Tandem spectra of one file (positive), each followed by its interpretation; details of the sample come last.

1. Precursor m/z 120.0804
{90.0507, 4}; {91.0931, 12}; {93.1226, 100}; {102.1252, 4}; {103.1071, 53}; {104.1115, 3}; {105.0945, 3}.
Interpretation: Best ion formula, uncertain: C8H10N+. A better scan would help confirm this. Much of the strong signal is not assigned to this ion. Eluted at 7.9 min.

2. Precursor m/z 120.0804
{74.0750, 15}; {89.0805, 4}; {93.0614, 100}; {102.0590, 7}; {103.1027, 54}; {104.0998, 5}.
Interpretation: Best ion formula, uncertain: C8H10N+. A better scan would help confirm this. Much of the strong signal is not assigned to this ion. Eluted at 8.2 min.

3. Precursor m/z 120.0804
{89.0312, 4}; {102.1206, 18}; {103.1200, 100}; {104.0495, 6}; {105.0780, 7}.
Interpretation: Best ion formula, uncertain: C8H10N+. A better scan would help confirm this. Much of the strong signal is not assigned to this ion. Eluted at 7.8 min.

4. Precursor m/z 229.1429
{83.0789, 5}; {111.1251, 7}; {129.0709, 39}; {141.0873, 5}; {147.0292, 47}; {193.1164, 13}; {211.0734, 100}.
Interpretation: Best ion formula, uncertain: C12H21O4+. A better scan would help confirm this. Much of the strong signal is not assigned to this ion. Eluted at 7.9 min.

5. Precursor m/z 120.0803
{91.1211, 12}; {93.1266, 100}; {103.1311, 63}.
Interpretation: Best ion formula, uncertain: C8H10N+. A better scan would help confirm this. Much of the strong signal is not assigned to this ion. Eluted at 8.2 min.

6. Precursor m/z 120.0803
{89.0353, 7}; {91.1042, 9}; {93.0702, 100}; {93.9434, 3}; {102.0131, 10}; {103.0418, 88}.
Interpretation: Best ion formula, uncertain: C8H10N+. Eluted at 8.0 min.

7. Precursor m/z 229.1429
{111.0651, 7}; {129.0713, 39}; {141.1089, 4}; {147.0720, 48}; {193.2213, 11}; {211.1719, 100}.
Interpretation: Composition C12H21O4+; not identified further. A better scan would help confirm this. Much of the strong signal is not assigned to this ion. Eluted at 7.8 min.

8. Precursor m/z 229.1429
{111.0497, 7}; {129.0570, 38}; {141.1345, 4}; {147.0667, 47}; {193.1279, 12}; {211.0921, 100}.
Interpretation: Composition C12H21O4+; not identified further. A better scan would help confirm this. Much of the strong signal is not assigned to this ion. Eluted at 8.2 min.

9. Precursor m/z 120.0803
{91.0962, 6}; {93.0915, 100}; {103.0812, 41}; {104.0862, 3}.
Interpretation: Best ion formula, uncertain: C8H10N+. A better scan would help confirm this. Much of the strong signal is not assigned to this ion. Eluted at 7.9 min.

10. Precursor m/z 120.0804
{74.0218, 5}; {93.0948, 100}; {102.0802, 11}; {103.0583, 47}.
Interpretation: Composition C8H10N+; not identified further. A better scan would help confirm this. Much of the strong signal is not assigned to this ion. Eluted at 7.9 min.

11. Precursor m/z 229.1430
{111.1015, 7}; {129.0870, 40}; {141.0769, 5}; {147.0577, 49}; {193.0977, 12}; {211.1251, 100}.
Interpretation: Best ion formula, uncertain: C12H21O4+. A better scan would help confirm this. Much of the strong signal is not assigned to this ion. Eluted at 7.9 min.

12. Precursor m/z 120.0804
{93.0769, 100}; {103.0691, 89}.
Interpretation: Best ion formula, uncertain: C8H10N+. A better scan would help confirm this. Much of the strong signal is not assigned to this ion. Eluted at 8.0 min.

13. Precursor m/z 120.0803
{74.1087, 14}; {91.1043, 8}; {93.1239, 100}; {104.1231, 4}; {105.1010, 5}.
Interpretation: Best ion formula, uncertain: C8H10N+. A better scan would help confirm this. Much of the strong signal is not assigned to this ion. Eluted at 8.2 min.

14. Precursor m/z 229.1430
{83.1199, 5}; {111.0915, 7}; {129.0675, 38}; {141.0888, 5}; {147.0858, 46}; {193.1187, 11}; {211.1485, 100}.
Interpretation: Best ion formula, uncertain: C12H21O4+. A better scan would help confirm this. Much of the strong signal is not assigned to this ion. Eluted at 7.9 min.

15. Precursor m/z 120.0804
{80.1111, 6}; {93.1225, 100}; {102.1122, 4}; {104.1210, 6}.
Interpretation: Best ion formula, uncertain: C8H10N+. A better scan would help confirm this. Much of the strong signal is not assigned to this ion. Eluted at 8.1 min.

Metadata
Acquired on: LTQ Orbitrap Velos (Thermo Scientific)
Study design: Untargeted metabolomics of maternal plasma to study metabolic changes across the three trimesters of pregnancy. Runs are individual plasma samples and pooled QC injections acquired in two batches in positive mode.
This injection: run type: pooled QC
Study: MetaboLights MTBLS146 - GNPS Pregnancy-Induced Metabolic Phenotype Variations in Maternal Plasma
